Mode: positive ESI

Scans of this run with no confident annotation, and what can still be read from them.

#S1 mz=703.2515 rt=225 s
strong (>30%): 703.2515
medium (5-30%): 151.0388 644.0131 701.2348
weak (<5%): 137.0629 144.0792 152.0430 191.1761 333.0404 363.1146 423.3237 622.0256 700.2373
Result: Ion formula probably C40H40NaO10+. A better scan would help confirm this.

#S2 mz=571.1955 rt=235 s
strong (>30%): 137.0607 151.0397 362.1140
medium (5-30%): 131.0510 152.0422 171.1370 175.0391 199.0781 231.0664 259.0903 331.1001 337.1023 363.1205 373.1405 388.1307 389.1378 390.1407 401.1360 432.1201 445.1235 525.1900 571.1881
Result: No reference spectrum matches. No confident formula. Losses from the precursor: CH2O2 to 525.1900. Low-mass fragments fit 137.0607 C8H9O2+.

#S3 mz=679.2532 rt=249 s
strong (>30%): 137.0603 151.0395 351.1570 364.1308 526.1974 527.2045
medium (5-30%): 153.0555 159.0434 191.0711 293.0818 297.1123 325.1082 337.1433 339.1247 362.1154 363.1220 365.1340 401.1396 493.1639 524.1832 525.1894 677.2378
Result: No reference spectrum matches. Tentative formulas, best first: C38H40NaO10+ (score 0.11, explains 96%). Low-mass fragments fit 153.0555 C8H9O3+.

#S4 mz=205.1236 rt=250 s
strong (>30%): 91.0550 [C7H7+] 116.0627 [C9H8+•] 130.0780 [C10H10+•] 131.0503 [C9H7O+ (C4H10O lost)] 131.0858 [C10H11+ (C3H6O2 lost)] 144.0574 [C10H8O+•] 145.0646 [C10H9O+ (C3H8O lost)] 145.1021 [C11H13+ (C2H4O2 lost)] 159.0808 [C11H11O+ (C2H6O lost)] 160.9915 161.0609 [C10H9O2+ (C3H8 lost)] 161.9999 173.0958 179.0022 180.0098 197.0128
medium (5-30%): 103.0556 [C8H7+] 117.0703 [C9H9+ (C4H8O2 lost)] 129.0698 [C10H9+ (C3H8O2 lost)] 158.0735 [C11H10O+•] 176.0841 [C11H12O2+•] 198.0201
Result: Ion formula probably C13H17O2+.

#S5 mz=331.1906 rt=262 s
strong (>30%): 137.0602 [C8H9O2+ (*Cc1ccc(O)c(OC)c1)]
medium (5-30%): 122.0354 133.0646 [C9H9O+] 138.0644 175.1123 [C12H15O+]
weak (<5%): 91.0552 105.0697 107.0505 119.0842 121.0639 123.0422 131.0488 134.0726 145.0633 146.0724 147.0817 147.1177 151.0754 157.1054 160.0880 165.0909 176.1150
Result: [M+H]+ of C20H26O4, probably dihydroguaiaretic acid, COc1cc(CC(C)C(C)Cc2ccc(O)c(OC)c2)ccc1O.
Ranked candidates for C20H26O4 [M+H]+: dihydroguaiaretic acid, COc1cc(CC(C)C(C)Cc2ccc(O)c(OC)c2)ccc1O: 0.73; other: 0.27

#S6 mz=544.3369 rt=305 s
strong (>30%): 104.1080 [C5H14NO+] 485.2640 [C23H43NaO7P+ (C3H9N lost)]
medium (5-30%): 146.9829 [C2H5NaO4P+] 151.0405 [C8H7O3+] 339.2898 486.2675 501.1798 544.3347 [C26H52NNaO7P+ precursor]
weak (<5%): 441.2358
Result: Likely formula C26H52NO7P ([M+Na]+, ion C26H52NNaO7P+). Likely class: Glycerophospholipids. A better scan would help confirm this.

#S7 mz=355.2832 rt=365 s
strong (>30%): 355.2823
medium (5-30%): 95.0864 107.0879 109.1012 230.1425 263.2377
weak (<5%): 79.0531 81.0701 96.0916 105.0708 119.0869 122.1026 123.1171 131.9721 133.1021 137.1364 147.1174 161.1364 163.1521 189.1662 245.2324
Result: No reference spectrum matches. No confident formula. Low-mass fragments fit 147.1174 C11H15+, 133.1021 C10H13+, 123.1171 C9H15+, 109.1012 C8H13+, 105.0708 C8H9+, 95.0864 C7H11+, 81.0701 C6H9+.

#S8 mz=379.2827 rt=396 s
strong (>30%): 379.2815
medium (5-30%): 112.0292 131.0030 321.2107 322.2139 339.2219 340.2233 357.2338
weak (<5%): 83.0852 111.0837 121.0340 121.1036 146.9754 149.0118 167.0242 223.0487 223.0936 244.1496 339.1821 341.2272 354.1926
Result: Composition C21H40NaO4+; not identified further. This ion alone may not settle the call.

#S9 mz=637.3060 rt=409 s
strong (>30%): 337.0248 [C11H15O8P2+] 393.0875 [C15H23O8P2+] 525.1807 [C25H35O8P2+] 581.2430 [C29H43O8P2+ (C4H8 lost)] 582.2462
medium (5-30%): 147.1176 [C11H15+] 239.0477 [C11H12O4P+] 338.0287 394.0903 469.1172 526.1836 583.2498 637.3047 [C33H51O8P2+ precursor]
weak (<5%): 148.1209 163.0164 189.1644 227.0470 260.9935 295.1090 395.0905 470.1225 527.1883
Result: Ion formula probably C33H51O8P2+.

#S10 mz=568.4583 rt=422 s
strong (>30%): 368.3533 [C23H46NO2+]
medium (5-30%): 102.0924 [C5H12NO+] 123.1173 [C9H15+] 142.9392 164.9238 310.3101 311.2947 [C20H39O2+] 312.2932 328.3157 369.3550 394.3683 [C25H48NO2+] 565.6228 568.4515
weak (<5%): 81.0719 282.2739 395.3762 566.2875
Result: Likely formula C33H61NO6 ([M+H]+, ion C33H62NO6+).
Ranked candidates for C33H61NO6 [M+H]+: CCCCCCCCCCCCCCCCCC(=O)OCCN1C(C)(C)CC(OC(=O)CCC(=O)O)CC1(C)C (in silico): 0.21; other: 0.79

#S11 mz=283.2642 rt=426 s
strong (>30%): 69.0706 [C5H9+] 79.0556 81.0713 83.0865 [C6H11+] 93.0710 [C7H9+] 95.0868 [C7H11+] 97.0661 [C6H9O+] 97.1020 [C7H13+] 107.0865 [C8H11+] 111.0817 [C7H11O+] 121.1020 [C9H13+] 125.0965 [C8H13O+] 135.1175 [C10H15+] 149.1330 [C11H17+]
medium (5-30%): 109.1025 [C8H13+] 139.1123 [C9H15O+] 153.1277 [C10H17O+] 163.1495 177.1636 181.1597 [C12H21O+] 191.1786 247.2433 [C18H31+ (2 H2O lost)]
Result: Likely formula C18H34O2 ([M+H]+, ion C18H35O2+). Likely class: Fatty Acyls.

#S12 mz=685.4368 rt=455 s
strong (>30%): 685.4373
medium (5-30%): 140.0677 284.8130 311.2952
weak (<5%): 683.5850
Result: Composition C42H63NaO4P+; not identified further. This ion alone may not settle the call.

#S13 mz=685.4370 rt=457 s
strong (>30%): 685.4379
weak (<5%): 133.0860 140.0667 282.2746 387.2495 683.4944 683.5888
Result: Composition C42H63NaO4P+; not identified further. This ion alone may not settle the call.

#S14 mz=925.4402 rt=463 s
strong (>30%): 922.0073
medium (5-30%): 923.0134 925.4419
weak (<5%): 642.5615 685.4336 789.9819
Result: Ion formula probably C44H70NaO19+. A better scan would help confirm this. Some main peaks are unassigned, so the spectrum may be mixed.

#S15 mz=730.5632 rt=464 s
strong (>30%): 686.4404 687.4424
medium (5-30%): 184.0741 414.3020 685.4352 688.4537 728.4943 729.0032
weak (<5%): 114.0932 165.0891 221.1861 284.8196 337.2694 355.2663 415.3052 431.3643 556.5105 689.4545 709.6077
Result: Composition C44H76NO7+; not identified further. A better scan would help confirm this. Some main peaks are unassigned, so the spectrum may be mixed.

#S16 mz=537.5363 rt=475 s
strong (>30%): 282.2803 [C18H36NO+]
medium (5-30%): 281.2954 [C18H37N2+] 283.2827 299.3072 [C18H39N2O+] 495.3002
weak (<5%): 184.8891 254.2510 282.2284 284.2850 300.3102 311.2975 496.3058 497.3106 537.5342 [C34H69N2O2+ precursor]
Result: [M+H]+ of C34H68N2O2; a weak lead is N-[2-(hexadecanoylamino)ethyl]hexadecanamide, CCCCCCCCCCCCCCCC(=O)NCCNC(=O)CCCCCCCCCCCCCCC or something close to it.
Ranked candidates for C34H68N2O2 [M+H]+: N-[2-(hexadecanoylamino)ethyl]hexadecanamide, CCCCCCCCCCCCCCCC(=O)NCCNC(=O)CCCCCCCCCCCCCCC: 0.67; other: 0.33

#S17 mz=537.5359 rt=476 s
strong (>30%): 282.2807 [C18H36NO+]
medium (5-30%): 281.2956 [C18H37N2+] 283.2836 299.3076 [C18H39N2O+]
weak (<5%): 184.8889 284.2842 300.3086 310.3140 495.3003 537.5334 [C34H69N2O2+ precursor]
Result: [M+H]+ of C34H68N2O2; a weak lead is N-[2-(hexadecanoylamino)ethyl]hexadecanamide, CCCCCCCCCCCCCCCC(=O)NCCNC(=O)CCCCCCCCCCCCCCC or something close to it.
Ranked candidates for C34H68N2O2 [M+H]+: N-[2-(hexadecanoylamino)ethyl]hexadecanamide, CCCCCCCCCCCCCCCC(=O)NCCNC(=O)CCCCCCCCCCCCCCC: 0.68; other: 0.32

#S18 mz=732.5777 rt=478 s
strong (>30%): 414.3006 [C26H40NO3+] 415.3051
medium (5-30%): 158.0817 [C7H12NO3+] 184.0734 321.2610 339.2696 [C24H35O+] 340.2716
weak (<5%): 135.1163 147.1180 201.1635 215.1783 229.1613 229.1975 243.1744 243.2099 257.1920 278.1778 297.2582 304.1882 332.2224 416.3069 432.3154
Result: Likely formula C44H77NO7 ([M+H]+, ion C44H78NO7+).
Ranked candidates for C44H77NO7 [M+H]+: CCCCCCC(O)CCCCCCCCCCC(=O)OC1CCC2(C)C(CCC3C2CC(O)C2(C)C(C(C)CCC(=O)NCC(=O)O)CCC32)C1 (in silico): 0.16; other: 0.84

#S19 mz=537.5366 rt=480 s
strong (>30%): 282.2804 [C18H36NO+]
medium (5-30%): 281.2956 [C18H37N2+] 283.2840 299.3065 [C18H39N2O+]
weak (<5%): 284.2856 300.3098 310.3099 537.5385 [C34H69N2O2+ precursor]
Result: [M+H]+ of C34H68N2O2; a weak lead is N-[2-(hexadecanoylamino)ethyl]hexadecanamide, CCCCCCCCCCCCCCCC(=O)NCCNC(=O)CCCCCCCCCCCCCCC or something close to it. Likely class: Fatty Acyls.
Ranked candidates for C34H68N2O2 [M+H]+: N-[2-(hexadecanoylamino)ethyl]hexadecanamide, CCCCCCCCCCCCCCCC(=O)NCCNC(=O)CCCCCCCCCCCCCCC: 0.68; other: 0.32

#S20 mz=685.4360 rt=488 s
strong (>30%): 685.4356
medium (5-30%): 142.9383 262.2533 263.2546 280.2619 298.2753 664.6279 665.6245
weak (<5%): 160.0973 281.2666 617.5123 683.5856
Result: Ion formula probably C42H63NaO4P+. This ion alone may not settle the call.

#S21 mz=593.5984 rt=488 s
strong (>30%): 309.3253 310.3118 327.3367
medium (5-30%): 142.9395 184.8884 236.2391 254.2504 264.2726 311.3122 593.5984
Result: Ion formula probably C38H77N2O2+. A better scan would help confirm this.

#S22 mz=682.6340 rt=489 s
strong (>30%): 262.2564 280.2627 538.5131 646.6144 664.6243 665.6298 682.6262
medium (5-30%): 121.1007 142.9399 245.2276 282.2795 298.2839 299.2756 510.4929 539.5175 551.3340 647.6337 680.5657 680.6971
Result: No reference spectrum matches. No confident formula. Losses from the precursor: H2O to 664.6243, 2 H2O to 646.6144.
